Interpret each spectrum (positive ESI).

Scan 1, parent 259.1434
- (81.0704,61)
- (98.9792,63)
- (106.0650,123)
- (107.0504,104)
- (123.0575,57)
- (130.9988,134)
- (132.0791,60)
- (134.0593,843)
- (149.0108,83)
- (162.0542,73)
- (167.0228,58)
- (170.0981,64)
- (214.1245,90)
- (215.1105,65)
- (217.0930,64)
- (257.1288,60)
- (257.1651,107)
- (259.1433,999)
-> Small ions: 81.0704 C6H9+. Ranked ion formulas (unconfirmed): C15H19N2O2+ 0.23. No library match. tR 4.6 min.

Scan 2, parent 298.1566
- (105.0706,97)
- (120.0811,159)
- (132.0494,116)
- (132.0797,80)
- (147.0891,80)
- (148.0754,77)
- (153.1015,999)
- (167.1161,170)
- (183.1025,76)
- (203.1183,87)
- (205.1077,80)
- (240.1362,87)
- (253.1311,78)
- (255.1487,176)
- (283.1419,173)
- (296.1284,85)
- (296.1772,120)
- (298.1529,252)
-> Losses from the precursor: HNCO to 255.1487. Ranked ion formulas (unconfirmed): C14H24N3O2S+ 0.15. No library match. tR 4.6 min.

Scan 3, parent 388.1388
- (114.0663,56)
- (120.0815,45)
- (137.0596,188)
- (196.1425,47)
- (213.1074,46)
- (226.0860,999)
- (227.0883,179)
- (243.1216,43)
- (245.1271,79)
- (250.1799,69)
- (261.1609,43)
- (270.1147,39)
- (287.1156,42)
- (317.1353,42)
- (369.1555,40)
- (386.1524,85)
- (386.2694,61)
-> Losses from the precursor: C6H10O5 to 226.0860. Ranked ion formulas (unconfirmed): C19H23N3O4P+ 0.17. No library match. tR 4.6 min.

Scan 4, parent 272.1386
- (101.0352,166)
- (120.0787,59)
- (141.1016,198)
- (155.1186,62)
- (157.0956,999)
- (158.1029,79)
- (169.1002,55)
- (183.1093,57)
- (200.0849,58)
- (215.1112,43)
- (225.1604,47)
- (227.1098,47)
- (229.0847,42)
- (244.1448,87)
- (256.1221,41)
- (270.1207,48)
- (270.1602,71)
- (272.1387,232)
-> Ranked ion formulas (unconfirmed): C15H18N3O2+ 0.66. If right, neutral C15H17N3O2, [M+H]+. Under C15H18N3O2+: peaks explained: 244.1448 C14H18N3O+, 169.1002 C13H13+, 157.0956 C7H13N2O2+, 141.1016 C7H13N2O+, 120.0787 C8H10N+, 101.0352 C3H5N2O2+. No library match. tR 4.7 min.

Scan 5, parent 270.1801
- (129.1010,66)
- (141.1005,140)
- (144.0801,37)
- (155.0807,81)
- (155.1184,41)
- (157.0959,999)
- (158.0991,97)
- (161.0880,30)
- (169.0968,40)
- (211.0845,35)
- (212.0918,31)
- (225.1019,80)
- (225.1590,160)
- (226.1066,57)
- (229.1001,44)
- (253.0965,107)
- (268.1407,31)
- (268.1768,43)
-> Losses from the precursor: CH3NO to 225.1590. Ranked ion formulas (unconfirmed): C13H24N3O3+ 0.30. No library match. tR 4.8 min.

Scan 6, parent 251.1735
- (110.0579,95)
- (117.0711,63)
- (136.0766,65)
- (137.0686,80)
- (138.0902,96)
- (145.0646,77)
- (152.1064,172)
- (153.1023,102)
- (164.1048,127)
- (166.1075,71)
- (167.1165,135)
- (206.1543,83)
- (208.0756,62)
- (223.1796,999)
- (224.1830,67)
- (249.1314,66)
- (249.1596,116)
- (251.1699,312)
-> Tentative composition C14H23N2O2+. Estimated probability 0.54. tR 4.8 min.
Peaks: 223.1796 C13H23N2O+ (CO lost); 206.1543 C13H20NO+ (CH3NO lost); 167.1165 C9H15N2O+ (C5H8O lost); 164.1048 C10H14NO+ (C4H9NO lost); 153.1023 C8H13N2O+ (C6H10O lost); 152.1064 C9H14NO+ (C5H9NO lost); 138.0902 C8H12NO+; 137.0686 C7H9N2O+; 136.0766 C8H10NO+; 117.0711 C9H9+; 110.0579 C6H8NO+

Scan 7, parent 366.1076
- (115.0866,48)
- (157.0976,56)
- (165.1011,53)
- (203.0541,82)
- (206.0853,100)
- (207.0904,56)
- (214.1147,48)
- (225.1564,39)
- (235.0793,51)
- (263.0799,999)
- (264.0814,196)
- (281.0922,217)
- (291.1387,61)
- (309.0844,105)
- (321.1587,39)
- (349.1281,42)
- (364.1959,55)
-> C19H16N3O5+; most likely C19H15N3O5 as [M+H]+. No structure assigned. This scan alone may not settle the call. Estimated probability 0.91. tR 4.9 min.
Chance of each structure for C19H15N3O5 [M+H]+: 16% O=C(O)CNC(=O)c1cc2c([nH]c3ccccc32)c(-c2ccc(CO)o2)n1 (in silico); 84% something else
Peaks: 309.0844 C17H13N2O4+ (C2H3NO lost); 281.0922 C16H13N2O3+ (C3H3NO2 lost); 263.0799 C16H11N2O2+; 207.0904 C14H11N2+

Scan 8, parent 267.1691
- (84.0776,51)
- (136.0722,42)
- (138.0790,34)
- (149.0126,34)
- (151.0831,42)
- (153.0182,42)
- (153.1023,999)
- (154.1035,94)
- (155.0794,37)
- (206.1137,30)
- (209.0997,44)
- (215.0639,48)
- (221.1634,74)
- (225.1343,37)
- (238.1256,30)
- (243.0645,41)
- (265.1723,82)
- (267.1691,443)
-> Ranked ion formulas (unconfirmed): C14H23N2O3+ 0.41. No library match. tR 4.9 min.

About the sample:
Source given for the study: food metagenome
Acquired on: maXis
Run details: method: C18 reverse phase UHPLC, ESI positive, Bruker maXis impact HD; material: Beef_shortribs_cooked_NS_as_to_fat_eaten; extract: ethanol-water (19:1); setting: solid material, frozen
Project: GFOP - Food - Beverage - Data set 1
Repository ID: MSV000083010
